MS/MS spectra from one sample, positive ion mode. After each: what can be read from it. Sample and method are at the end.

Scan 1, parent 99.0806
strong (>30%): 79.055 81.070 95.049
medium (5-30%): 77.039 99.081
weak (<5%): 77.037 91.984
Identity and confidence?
C6H11O+; most likely C6H10O as [M+H]+. No structure assigned. RT 1.2 min.

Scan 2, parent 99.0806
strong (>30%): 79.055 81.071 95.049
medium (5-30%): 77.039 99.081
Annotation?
C6H11O+; most likely C6H10O as [M+H]+. No structure assigned. RT 1.3 min.

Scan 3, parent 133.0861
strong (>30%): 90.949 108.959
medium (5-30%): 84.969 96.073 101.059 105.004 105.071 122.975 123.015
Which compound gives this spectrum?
C6H13O3+; most likely C6H12O3 as [M+H]+. No structure assigned. Much of the strong signal is not assigned to this ion. RT 1.3 min.

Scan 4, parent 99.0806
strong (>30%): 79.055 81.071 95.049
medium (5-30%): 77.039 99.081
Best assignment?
C6H11O+; most likely C6H10O as [M+H]+. No structure assigned. RT 1.4 min.

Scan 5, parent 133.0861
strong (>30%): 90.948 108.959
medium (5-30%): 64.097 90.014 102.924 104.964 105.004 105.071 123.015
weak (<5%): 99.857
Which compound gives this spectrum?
C6H13O3+; most likely C6H12O3 as [M+H]+. No structure assigned. Much of the strong signal is not assigned to this ion. RT 1.4 min.

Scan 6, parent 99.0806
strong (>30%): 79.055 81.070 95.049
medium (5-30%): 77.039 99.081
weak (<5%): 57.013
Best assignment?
C6H11O+; most likely C6H10O as [M+H]+. No structure assigned. RT 1.4 min.

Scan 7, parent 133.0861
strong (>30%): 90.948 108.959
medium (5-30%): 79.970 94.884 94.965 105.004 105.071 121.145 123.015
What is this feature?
C6H13O3+; most likely C6H12O3 as [M+H]+. No structure assigned. Much of the strong signal is not assigned to this ion. RT 1.4 min.

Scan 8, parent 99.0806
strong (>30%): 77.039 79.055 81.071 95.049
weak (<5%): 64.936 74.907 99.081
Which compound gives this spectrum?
C6H11O+; most likely C6H10O as [M+H]+. No structure assigned. RT 1.5 min.

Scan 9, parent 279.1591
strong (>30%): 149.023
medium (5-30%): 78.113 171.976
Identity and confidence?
C16H23O4+; most likely C16H22O4 as [M+H]+. No structure assigned. Class: Benzene and substituted derivatives. Confidence 0.75. RT 1.5 min.
Peak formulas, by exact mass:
  149.023: C8H5O3+
Chance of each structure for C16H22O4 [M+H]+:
  Diisobutyl phthalate, CC(C)COC(=O)c1ccccc1C(=O)OCC(C)C 26%
  Dibutyl phthalate, CCCCOC(=O)c1ccccc1C(=O)OCCCC 9%
  Octyl hydrogen phthalate, CCCCCCCCOC(=O)c1ccccc1C(=O)O 6%
  other 59%

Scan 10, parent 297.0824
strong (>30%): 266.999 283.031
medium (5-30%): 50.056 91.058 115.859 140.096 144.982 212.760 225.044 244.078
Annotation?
Likely iron adduct ion: FeC10H25O4S+. Confidence 0.68. RT 1.5 min.

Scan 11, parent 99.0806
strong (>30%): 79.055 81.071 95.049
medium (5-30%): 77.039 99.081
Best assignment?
C6H11O+; most likely C6H10O as [M+H]+. No structure assigned. RT 1.6 min.

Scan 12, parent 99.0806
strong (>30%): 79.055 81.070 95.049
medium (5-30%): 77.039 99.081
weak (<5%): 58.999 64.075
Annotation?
C6H11O+; most likely C6H10O as [M+H]+. No structure assigned. RT 1.6 min.

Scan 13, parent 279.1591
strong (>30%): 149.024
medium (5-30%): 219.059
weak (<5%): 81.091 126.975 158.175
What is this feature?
C16H23O4+; most likely C16H22O4 as [M+H]+. No structure assigned. Confidence 0.84. RT 1.6 min.
Peak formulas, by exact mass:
  149.024: C8H5O3+
Chance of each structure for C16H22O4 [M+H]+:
  Diisobutyl phthalate, CC(C)COC(=O)c1ccccc1C(=O)OCC(C)C 30%
  Dibutyl phthalate, CCCCOC(=O)c1ccccc1C(=O)OCCCC 7%
  Octyl hydrogen phthalate, CCCCCCCCOC(=O)c1ccccc1C(=O)O 5%
  MEHP, CCCCC(CC)COC(=O)c1ccccc1C(=O)O 5%
  other 53%

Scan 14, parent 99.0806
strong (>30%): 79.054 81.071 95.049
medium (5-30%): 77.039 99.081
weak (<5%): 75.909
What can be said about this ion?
C6H11O+; most likely C6H10O as [M+H]+. No structure assigned. RT 1.7 min.

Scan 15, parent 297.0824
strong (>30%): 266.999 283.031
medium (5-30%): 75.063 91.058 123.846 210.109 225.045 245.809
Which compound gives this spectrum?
Likely iron adduct ion: FeC10H25O4S+. Confidence 0.68. RT 1.7 min.

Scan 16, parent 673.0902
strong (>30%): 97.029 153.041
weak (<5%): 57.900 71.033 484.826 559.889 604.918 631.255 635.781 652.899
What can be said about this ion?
By mass alone: 97.029 C5H5O2+. RT 1.7 min.

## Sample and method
MS platform: Thermo Fusion
Run type: standard
Material: metabolite standards
Title: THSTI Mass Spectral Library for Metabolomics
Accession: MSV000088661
